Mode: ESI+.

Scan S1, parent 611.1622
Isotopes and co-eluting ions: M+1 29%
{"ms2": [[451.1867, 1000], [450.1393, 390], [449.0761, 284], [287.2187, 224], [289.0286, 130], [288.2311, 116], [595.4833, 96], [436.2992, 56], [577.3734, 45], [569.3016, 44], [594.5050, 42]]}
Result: Tentative composition C27H31O16+. This scan alone may not settle the call. Much of the strong signal is not assigned to this ion. Eluted at 36.0 min. Energy setting: 35.

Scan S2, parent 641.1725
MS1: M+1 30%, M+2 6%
{"ms2": [[479.0667, 1000, "C17H19O16+ (loss of C11H14O)"], [317.1185, 234, "C21H17O3+"]]}
Result: Tentative composition C28H33O17+. This scan alone may not settle the call. Eluted at 36.3 min. Energy setting: 35.
Possible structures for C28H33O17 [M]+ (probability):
17% Petunidin 3,5-O-diglucoside, COc1cc(-c2[o+]c3cc(O)cc(OC4OC(CO)C(O)C(O)C4O)c3cc2OC2OC(CO)C(O)C(O)C2O)cc(O)c1O
83% something else

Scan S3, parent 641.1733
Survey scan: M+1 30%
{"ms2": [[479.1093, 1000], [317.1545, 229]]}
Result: Tentative composition C28H33O17+. This scan alone may not settle the call. Much of the strong signal is not assigned to this ion. Eluted at 36.3 min. Energy setting: 35.

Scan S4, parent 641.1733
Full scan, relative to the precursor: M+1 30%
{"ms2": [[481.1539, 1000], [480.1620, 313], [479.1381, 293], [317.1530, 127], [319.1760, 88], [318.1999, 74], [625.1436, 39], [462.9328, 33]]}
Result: Tentative composition C28H33O17+. This scan alone may not settle the call. Eluted at 36.3 min. Energy setting: 35.

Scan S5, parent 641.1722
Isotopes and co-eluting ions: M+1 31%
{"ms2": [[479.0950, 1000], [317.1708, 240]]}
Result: Tentative composition C28H33O17+. This scan alone may not settle the call. Eluted at 36.4 min. Energy setting: 35.

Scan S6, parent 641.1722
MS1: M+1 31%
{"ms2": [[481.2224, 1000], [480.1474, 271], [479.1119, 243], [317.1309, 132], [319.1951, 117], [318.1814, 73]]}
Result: Tentative composition C28H33O17+. This scan alone may not settle the call. Much of the strong signal is not assigned to this ion. Eluted at 36.4 min. Energy setting: 35.

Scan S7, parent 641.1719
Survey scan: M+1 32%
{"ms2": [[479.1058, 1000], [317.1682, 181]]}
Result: Tentative composition C28H33O17+. This scan alone may not settle the call. Eluted at 36.4 min. Energy setting: 35.

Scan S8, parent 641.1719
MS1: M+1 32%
{"ms2": [[481.1203, 1000, "C18H25O15+ (loss of C10H8O2)"], [480.2661, 426], [479.0805, 263, "C21H19O13+ (loss of C7H14O4)"], [317.2319, 157], [319.1779, 141], [318.1977, 99]]}
Result: Tentative composition C28H33O17+. This scan alone may not settle the call. Eluted at 36.4 min. Energy setting: 35.
Possible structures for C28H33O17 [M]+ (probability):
17% Petunidin 3,5-O-diglucoside, COc1cc(-c2[o+]c3cc(O)cc(OC4OC(CO)C(O)C(O)C4O)c3cc2OC2OC(CO)C(O)C(O)C2O)cc(O)c1O
83% something else

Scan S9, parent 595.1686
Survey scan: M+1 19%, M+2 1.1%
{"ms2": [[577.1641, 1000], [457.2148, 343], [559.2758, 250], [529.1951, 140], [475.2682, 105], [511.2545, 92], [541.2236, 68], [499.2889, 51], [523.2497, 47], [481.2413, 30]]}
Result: Tentative composition C27H31O15+. This scan alone may not settle the call. Eluted at 36.4 min. Energy setting: 35.

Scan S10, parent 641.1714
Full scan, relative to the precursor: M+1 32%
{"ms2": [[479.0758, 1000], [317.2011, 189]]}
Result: Tentative composition C28H33O17+. This scan alone may not settle the call. Much of the strong signal is not assigned to this ion. Eluted at 36.5 min. Energy setting: 35.

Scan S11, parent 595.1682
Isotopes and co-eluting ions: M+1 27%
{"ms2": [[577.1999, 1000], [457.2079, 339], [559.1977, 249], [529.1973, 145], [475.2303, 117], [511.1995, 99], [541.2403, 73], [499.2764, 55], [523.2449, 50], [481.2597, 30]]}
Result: Tentative composition C27H31O15+. This scan alone may not settle the call. Much of the strong signal is not assigned to this ion. Eluted at 36.5 min. Energy setting: 35.

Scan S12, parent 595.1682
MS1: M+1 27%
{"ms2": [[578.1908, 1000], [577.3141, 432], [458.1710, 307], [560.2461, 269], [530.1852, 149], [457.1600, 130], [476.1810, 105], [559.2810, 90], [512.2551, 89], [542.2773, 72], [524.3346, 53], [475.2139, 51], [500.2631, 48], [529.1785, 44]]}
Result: Tentative composition C27H31O15+. This scan alone may not settle the call. Much of the strong signal is not assigned to this ion. Eluted at 36.5 min. Energy setting: 35.

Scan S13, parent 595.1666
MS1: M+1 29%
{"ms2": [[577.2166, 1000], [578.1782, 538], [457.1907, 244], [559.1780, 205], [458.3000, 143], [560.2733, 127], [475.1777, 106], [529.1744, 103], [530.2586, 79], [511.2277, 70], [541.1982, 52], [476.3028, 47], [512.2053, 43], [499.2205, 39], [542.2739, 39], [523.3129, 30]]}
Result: Tentative composition C27H31O15+. This scan alone may not settle the call. Much of the strong signal is not assigned to this ion. Eluted at 36.5 min. Energy setting: 35.

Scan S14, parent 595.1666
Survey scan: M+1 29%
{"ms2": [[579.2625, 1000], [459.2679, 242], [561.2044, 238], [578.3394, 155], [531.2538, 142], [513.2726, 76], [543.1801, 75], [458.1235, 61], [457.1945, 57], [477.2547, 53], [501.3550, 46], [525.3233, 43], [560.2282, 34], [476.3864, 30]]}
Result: Tentative composition C27H31O15+. This scan alone may not settle the call. Much of the strong signal is not assigned to this ion. Eluted at 36.5 min. Energy setting: 35.

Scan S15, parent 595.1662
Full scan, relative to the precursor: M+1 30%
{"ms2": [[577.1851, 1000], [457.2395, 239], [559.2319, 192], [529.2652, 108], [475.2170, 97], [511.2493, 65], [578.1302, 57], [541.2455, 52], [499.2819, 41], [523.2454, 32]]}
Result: Tentative composition C27H31O15+. Much of the strong signal is not assigned to this ion. Eluted at 36.5 min. Energy setting: 35.

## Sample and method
Listed for the study as a whole: Petroselinum crispum, blank sample
Instrument: LTQ-FT (Thermo Fisher Scientific)
This injection: treatment: cultivation shelf grown, 34S labeled; cultivar: Paramount; organism: Petroselinum crispum
Title: LC-MS analysis of parsley
